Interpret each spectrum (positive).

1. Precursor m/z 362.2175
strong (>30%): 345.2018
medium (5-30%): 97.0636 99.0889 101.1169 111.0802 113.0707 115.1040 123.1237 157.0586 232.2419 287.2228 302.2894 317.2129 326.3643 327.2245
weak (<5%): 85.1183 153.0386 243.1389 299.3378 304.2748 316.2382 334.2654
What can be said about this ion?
Ion formula C17H32NO7+; adduct and structure open. This scan alone may not settle the call. RT 10.9 min.

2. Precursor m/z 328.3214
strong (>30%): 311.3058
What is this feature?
Ion formula C20H42NO2+; adduct and structure open. Some main peaks are unassigned, so the spectrum may be mixed. RT 11.1 min.

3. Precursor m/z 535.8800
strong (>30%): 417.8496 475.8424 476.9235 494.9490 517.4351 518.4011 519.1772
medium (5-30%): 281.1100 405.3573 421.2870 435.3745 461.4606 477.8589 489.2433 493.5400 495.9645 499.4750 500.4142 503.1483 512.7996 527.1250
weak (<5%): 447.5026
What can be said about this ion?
Likely inorganic or metal-containing ion. This scan alone may not settle the call. (p = 0.78). RT 11.1 min.

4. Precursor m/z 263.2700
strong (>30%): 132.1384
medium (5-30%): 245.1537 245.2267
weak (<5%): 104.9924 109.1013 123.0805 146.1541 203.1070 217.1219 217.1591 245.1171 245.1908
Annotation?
Ion formula probably C14H35N2O2+. (p = 0.74). RT 11.3 min.
Peak formulas, by exact mass: 132.1384 = C7H18NO+ (C7H17NO lost)

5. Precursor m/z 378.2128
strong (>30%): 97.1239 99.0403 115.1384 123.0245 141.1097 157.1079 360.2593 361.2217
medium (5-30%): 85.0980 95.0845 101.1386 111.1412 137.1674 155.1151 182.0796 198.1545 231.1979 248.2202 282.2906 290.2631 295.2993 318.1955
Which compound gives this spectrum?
Small ions: 157.1079 C6H13N4O+. RT 11.3 min.

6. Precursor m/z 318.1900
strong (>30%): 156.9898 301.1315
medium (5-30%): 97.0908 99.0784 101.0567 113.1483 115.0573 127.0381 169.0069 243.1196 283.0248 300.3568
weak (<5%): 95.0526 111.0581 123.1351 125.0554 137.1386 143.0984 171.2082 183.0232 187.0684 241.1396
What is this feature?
Ion formula C15H28NO6+; adduct and structure open. This scan alone may not settle the call. Some main peaks are unassigned, so the spectrum may be mixed. RT 11.4 min.

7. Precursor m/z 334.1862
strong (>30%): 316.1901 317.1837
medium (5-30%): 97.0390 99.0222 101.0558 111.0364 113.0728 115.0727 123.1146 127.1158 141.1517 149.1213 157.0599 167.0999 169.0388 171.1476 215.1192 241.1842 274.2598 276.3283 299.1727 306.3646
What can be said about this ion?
Ion formula C15H28NO7+; adduct and structure open. This scan alone may not settle the call. RT 11.5 min.

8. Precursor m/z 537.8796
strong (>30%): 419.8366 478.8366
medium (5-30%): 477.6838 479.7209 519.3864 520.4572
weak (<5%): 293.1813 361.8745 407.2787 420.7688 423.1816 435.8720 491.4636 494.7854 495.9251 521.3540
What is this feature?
Likely inorganic or metal-containing ion. This scan alone may not settle the call. (p = 0.78). RT 11.6 min.

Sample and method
MS platform: LTQ Velos ETD
Preparation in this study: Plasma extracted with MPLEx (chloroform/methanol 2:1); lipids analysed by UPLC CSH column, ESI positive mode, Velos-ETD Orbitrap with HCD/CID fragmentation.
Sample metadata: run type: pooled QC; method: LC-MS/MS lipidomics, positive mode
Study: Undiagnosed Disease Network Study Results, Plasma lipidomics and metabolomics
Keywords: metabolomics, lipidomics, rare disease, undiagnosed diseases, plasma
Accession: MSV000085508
